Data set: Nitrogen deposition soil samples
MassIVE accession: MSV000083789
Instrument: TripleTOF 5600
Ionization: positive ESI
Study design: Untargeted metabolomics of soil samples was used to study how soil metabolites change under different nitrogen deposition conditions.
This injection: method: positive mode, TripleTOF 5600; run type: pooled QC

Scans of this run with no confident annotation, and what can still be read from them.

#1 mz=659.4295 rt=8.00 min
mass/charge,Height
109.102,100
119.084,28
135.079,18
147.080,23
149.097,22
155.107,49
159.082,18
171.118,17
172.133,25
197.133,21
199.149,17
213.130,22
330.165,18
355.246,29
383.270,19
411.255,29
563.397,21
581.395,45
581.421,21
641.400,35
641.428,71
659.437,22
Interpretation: Main product ions: 581.395 C40H53O3+, 411.255 C26H35O4+, 355.246 C20H35O5+, 155.107 C9H15O2+, 147.080 C10H11O+, 109.102 C8H13+. [M+H]+ of C42H58O6; best candidate, uncertain: Fucoxanthin, CC(=O)OC1CC(C)(C)C(=C=CC(C)=CC=CC(C)=CC=CC=C(C)C=CC=C(C)C(=O)CC23OC2(C)CC(O)CC3(C)C)C(C)(O)C1. Likely class: Prenol lipids.
Structure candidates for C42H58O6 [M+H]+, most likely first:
- Fucoxanthin, CC(=O)OC1CC(C)(C)C(=C=CC(C)=CC=CC(C)=CC=CC=C(C)C=CC=C(C)C(=O)CC23OC2(C)CC(O)CC3(C)C)C(C)(O)C1: 0.57
- CC(=O)OC1CC(O)C(=C=C(C)C(C)=CC=CC(C)=CC=CC=C(C)C=CC=C(C)C(=O)CC23OC2(C)CC(O)CC3(C)C)C(C)(C)C1: 0.16
- none of these: 0.27

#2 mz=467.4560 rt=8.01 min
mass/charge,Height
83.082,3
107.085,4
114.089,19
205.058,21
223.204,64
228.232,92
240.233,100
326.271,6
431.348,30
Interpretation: Main product ions: 240.233 C15H30NO+, 228.232 C14H30NO+, 223.204 C15H27O+. Best ion formula, uncertain: C29H59N2O2+.

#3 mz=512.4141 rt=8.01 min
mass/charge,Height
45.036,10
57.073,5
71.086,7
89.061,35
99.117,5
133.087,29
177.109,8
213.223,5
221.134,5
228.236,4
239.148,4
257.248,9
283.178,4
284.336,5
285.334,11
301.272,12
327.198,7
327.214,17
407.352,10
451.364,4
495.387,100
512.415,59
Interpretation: Neutral losses: NH3 to 495.387. Fragments: 495.387 C26H55O8+, 89.061 C4H9O2+. [M+NH4]+ of C26H54O8; a weak lead is Dodecylheptaglycol, CCCCCCCCCCCCOCCOCCOCCOCCOCCOCCOCCO or something close to it. Likely class: Organooxygen compounds.
Structure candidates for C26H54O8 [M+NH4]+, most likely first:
- Dodecylheptaglycol, CCCCCCCCCCCCOCCOCCOCCOCCOCCOCCOCCO: 0.62
- none of these: 0.38

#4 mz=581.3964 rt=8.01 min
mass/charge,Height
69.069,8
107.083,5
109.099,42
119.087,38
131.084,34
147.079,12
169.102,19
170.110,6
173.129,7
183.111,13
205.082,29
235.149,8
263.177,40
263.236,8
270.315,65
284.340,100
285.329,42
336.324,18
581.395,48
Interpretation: By mass alone: 169.102 C13H13+, 69.069 C5H9+.

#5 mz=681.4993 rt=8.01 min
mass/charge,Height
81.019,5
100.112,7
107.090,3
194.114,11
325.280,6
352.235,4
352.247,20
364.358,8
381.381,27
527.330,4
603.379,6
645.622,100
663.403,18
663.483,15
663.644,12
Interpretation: Best ion formula, uncertain: C36H70N2NaO8+. Another ion of the same compound would help confirm this.

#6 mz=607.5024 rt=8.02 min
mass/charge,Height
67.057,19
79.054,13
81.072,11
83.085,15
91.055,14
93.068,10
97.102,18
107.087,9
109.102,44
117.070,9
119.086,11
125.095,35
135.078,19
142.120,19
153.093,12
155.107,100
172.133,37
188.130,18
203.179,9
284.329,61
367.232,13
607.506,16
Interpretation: By mass alone: 119.086 C9H11+, 117.070 C9H9+, 109.102 C8H13+, 107.087 C8H11+, 97.102 C7H13+, 91.055 C7H7+, 83.085 C6H11+.

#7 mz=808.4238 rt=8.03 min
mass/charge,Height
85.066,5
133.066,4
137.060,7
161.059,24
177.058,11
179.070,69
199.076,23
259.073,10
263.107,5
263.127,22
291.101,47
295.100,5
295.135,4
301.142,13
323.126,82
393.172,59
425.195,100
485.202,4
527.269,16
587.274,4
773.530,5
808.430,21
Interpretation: Peaks explained: 425.195 C25H29O6+, 393.172 C24H25O5+, 323.126 C20H19O4+, 179.070 C10H11O3+. Ion C45H62NO12+, likely [M+NH4]+ of C45H58O12; structure open.
Structure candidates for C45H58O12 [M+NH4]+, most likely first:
- COc1cc(C(Oc2ccc(C=CCOC(=O)CC(C)C)cc2OC)C(COC(=O)CC(C)C)Oc2ccc(C=CCOC(=O)CC(C)C)cc2OC)ccc1O (in silico): 0.19
- none of these: 0.81

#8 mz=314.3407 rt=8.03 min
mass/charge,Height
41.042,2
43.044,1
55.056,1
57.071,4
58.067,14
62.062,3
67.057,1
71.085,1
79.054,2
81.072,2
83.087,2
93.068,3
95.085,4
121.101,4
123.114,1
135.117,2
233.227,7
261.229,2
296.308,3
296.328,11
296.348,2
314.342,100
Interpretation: Neutral losses: H2O to 296.328. Assigned ions: 95.085 C7H11+, 57.071 C4H9+. Best ion formula, uncertain: C20H44NO+.

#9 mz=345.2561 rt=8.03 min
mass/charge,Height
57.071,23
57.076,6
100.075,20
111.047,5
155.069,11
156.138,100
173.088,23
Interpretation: By mass alone: 57.071 C4H9+. Ranked ion formulas (unconfirmed): C21H33N2O2+ (score 0.08, explains 60%).

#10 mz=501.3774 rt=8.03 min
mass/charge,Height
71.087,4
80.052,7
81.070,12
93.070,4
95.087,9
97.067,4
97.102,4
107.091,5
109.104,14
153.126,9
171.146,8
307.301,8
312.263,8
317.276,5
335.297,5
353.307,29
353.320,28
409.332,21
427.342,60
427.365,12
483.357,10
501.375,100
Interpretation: Best ion formula, uncertain: C28H53O7+. This scan alone may not settle the call.

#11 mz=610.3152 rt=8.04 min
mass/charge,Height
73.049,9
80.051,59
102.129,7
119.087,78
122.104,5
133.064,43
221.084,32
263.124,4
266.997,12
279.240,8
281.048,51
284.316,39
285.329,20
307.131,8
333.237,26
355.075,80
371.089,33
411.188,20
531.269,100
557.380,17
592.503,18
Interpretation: By mass alone: 119.087 C9H11+, 102.129 C6H16N+, 80.051 C5H6N+.

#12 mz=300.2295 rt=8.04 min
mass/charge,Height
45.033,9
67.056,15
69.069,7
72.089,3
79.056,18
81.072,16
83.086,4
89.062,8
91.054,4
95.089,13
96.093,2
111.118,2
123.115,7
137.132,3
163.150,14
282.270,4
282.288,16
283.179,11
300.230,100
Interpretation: The ion is C18H31NNaO+. Another ion of the same compound would help confirm this. Much of the strong signal is not assigned to this ion.

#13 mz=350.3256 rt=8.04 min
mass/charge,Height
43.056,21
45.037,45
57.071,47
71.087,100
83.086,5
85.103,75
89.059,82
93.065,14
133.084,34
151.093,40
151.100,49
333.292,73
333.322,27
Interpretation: Main product ions: 71.087 C5H11+, 57.071 C4H9+. [M+NH4]+ of C19H40O4; probably 2-[2-(2-tridecoxyethoxy)ethoxy]ethanol, CCCCCCCCCCCCCOCCOCCOCCO or a near isomer.

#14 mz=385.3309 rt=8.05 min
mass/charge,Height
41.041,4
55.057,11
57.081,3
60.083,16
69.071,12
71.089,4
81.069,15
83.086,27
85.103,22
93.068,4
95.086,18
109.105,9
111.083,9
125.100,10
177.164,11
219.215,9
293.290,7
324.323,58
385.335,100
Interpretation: Peaks explained: 95.086 C7H11+, 83.086 C6H11+, 81.069 C6H9+, 69.071 C5H9+. Best ion formula, uncertain: C23H45O4+.

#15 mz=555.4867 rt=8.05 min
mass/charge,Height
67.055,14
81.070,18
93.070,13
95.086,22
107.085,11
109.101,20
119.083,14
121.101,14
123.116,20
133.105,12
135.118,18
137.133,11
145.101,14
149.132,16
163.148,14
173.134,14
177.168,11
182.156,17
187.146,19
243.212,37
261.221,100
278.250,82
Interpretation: Best ion formula, uncertain: C36H63N2O2+.

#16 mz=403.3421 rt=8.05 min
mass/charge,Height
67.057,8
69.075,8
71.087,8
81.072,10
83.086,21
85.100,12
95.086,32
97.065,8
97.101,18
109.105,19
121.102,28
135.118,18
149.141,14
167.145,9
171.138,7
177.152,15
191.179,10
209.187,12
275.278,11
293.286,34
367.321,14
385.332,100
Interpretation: Neutral losses: H2O to 385.332, 2 H2O to 367.321. Tentatively the lipid MG 20:0;O (C23H46O5, [M+H]+).

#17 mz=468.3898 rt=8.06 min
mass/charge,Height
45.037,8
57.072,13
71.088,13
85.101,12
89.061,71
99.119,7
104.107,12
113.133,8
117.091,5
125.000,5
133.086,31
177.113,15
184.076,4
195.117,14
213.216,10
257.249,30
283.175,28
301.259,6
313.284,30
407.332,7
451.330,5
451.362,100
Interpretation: Neutral losses: NH3 to 451.362. [M+NH4]+ of C24H50O7; a weak lead is Hexaethylene glycol monododecyl ether, CCCCCCCCCCCCOCCOCCOCCOCCOCCOCCO or something close to it. Likely class: Organooxygen compounds.
Structure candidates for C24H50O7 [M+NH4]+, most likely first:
- Hexaethylene glycol monododecyl ether, CCCCCCCCCCCCOCCOCCOCCOCCOCCOCCO: 0.61
- none of these: 0.39

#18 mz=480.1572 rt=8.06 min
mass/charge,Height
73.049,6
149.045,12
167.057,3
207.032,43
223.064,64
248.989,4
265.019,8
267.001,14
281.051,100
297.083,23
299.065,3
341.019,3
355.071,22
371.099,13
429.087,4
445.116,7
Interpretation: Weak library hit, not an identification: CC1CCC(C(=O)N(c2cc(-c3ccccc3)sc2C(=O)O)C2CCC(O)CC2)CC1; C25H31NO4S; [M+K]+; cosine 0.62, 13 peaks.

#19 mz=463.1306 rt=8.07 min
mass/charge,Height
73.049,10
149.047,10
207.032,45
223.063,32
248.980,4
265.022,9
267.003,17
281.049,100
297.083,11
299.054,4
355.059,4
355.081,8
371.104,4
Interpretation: Likely siloxane background ion.

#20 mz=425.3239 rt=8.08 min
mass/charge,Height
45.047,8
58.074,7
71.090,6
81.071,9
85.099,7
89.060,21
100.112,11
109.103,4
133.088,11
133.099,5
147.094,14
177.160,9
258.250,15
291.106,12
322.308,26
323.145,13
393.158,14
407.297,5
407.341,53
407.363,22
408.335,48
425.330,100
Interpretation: By mass alone: 109.103 C8H13+, 100.112 C6H14N+, 89.060 C4H9O2+, 81.071 C6H9+. Commonly read as 89.060 (polyethylene glycol unit), though other structures fit.

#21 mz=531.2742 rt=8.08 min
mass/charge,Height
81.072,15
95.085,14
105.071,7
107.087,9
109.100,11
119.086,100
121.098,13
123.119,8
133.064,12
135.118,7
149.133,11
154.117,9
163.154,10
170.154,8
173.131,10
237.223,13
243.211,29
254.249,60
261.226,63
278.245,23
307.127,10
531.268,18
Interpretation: Best ion formula, uncertain: C33H39O6+. Another ion of the same compound would help confirm this.

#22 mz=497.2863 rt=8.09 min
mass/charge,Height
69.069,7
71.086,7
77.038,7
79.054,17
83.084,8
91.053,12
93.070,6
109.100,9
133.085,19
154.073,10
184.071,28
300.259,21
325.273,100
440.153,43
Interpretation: Fragment formulas: 325.273 C20H37O3+, 133.085 C6H13O3+. Likely the lipid LPG 17:1 (C23H45O9P, [M+H]+).
